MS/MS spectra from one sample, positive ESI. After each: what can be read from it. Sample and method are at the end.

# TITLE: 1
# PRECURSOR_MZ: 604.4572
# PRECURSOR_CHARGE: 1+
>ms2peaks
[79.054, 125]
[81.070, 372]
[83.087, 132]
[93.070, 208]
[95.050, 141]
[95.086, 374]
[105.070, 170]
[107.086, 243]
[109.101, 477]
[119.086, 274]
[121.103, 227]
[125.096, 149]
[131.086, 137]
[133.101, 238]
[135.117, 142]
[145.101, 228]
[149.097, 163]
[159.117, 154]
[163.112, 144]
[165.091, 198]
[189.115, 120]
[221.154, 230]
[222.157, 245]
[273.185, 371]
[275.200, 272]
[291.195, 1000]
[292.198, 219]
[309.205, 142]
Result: By mass alone: 145.101 C11H13+, 133.101 C10H13+, 119.086 C9H11+, 109.101 C8H13+, 107.086 C8H11+, 95.086 C7H11+, 93.070 C7H9+, 81.070 C6H9+. Tentative formulas, best first: C36H62NO6+, score 0.67. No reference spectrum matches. RT 5.8 min.

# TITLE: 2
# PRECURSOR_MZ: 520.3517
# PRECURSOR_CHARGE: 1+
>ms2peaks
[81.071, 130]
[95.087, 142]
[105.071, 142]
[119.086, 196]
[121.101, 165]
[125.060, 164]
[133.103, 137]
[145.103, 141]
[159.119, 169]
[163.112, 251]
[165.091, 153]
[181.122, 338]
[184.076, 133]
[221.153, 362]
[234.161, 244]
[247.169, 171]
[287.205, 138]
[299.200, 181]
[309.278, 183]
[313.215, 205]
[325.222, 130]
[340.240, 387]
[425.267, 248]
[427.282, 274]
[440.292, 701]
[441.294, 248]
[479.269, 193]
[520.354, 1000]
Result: By mass alone: 119.086 C9H11+, 81.071 C6H9+. No confident formula. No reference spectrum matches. RT 5.8 min.

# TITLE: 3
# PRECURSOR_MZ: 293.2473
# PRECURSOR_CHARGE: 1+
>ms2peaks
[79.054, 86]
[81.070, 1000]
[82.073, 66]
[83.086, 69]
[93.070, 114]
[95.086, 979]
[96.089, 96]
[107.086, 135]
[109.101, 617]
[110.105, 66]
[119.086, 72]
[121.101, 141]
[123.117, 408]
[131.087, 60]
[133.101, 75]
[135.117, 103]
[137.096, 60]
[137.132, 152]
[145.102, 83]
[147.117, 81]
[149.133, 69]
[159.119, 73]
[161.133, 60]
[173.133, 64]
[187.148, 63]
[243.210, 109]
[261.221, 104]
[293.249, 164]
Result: Losses from the precursor: CH4O to 261.221. A weak lead: FA 18:3 methyl ester, C19H32O2, [M+H]+. RT 5.8 min.

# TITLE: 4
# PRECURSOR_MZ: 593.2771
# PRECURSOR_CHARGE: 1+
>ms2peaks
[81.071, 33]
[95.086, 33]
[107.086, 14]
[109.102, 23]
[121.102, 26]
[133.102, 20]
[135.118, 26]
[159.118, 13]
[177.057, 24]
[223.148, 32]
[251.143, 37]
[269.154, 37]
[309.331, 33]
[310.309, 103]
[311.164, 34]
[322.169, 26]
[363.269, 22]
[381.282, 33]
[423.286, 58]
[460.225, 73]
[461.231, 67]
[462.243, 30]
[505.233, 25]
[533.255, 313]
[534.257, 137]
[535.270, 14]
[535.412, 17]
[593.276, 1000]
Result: Losses from the precursor: C2H4O2 to 533.255. By mass alone: 133.102 C10H13+, 109.102 C8H13+, 95.086 C7H11+, 81.071 C6H9+. No confident formula. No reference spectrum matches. RT 5.8 min.

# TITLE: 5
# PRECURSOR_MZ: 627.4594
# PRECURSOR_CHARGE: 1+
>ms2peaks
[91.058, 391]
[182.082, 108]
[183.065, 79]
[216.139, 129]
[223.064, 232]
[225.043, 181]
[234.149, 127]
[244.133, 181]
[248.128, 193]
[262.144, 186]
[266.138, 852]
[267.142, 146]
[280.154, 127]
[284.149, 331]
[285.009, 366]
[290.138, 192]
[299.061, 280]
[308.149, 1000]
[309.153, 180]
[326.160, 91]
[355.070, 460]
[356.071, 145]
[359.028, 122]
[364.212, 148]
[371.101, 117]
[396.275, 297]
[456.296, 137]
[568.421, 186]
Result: Likely formula C34H59NO8 ([M+NH4]+, ion C34H63N2O8+). A better scan would help confirm this. RT 5.8 min.

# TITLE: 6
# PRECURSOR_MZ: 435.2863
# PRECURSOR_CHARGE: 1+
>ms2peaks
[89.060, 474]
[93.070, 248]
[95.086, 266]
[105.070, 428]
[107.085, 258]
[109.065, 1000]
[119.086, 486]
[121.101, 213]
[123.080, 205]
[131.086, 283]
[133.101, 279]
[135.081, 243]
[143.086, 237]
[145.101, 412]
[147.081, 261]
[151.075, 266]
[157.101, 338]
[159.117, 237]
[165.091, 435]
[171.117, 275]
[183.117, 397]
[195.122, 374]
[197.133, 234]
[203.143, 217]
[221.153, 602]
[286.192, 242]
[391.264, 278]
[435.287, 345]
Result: Ion formula probably C27H40NaO3+. This ion alone may not settle the call. RT 5.8 min.

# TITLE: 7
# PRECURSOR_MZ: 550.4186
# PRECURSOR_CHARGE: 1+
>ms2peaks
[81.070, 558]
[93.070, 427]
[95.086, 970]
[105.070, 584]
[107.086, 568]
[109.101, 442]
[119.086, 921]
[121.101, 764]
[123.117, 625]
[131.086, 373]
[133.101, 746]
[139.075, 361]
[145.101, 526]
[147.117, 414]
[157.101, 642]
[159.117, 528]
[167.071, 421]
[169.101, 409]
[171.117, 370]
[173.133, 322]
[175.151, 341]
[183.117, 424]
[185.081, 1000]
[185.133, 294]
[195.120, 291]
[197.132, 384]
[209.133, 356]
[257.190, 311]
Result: By mass alone: 157.101 C12H13+, 133.101 C10H13+, 123.117 C9H15+, 119.086 C9H11+, 107.086 C8H11+, 105.070 C8H9+, 95.086 C7H11+, 81.070 C6H9+. No confident formula. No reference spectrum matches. RT 5.8 min.

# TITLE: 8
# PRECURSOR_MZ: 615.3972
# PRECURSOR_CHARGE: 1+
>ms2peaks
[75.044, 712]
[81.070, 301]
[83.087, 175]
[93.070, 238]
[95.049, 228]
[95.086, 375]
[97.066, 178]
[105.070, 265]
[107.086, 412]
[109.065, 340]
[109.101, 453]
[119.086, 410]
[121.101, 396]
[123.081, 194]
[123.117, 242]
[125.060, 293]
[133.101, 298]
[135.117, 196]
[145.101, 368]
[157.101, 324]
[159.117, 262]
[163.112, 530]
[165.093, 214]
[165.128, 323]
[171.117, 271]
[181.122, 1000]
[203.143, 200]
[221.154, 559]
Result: By mass alone: 157.101 C12H13+, 145.101 C11H13+, 119.086 C9H11+, 109.101 C8H13+, 109.065 C7H9O+, 107.086 C8H11+, 95.086 C7H11+, 75.044 C3H7O2+. No confident formula. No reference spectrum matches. RT 5.9 min.

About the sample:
Organism: Zea mays
MS platform: Q-Exactive
Preparation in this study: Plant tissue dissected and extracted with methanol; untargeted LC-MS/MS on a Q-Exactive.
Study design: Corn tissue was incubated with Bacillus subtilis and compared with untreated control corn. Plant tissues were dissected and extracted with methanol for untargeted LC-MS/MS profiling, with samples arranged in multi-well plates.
Extract: methanol
Material: corn plant tissue
Treatment: untreated control
Title: Corn-Bacillus Interaction V
Repository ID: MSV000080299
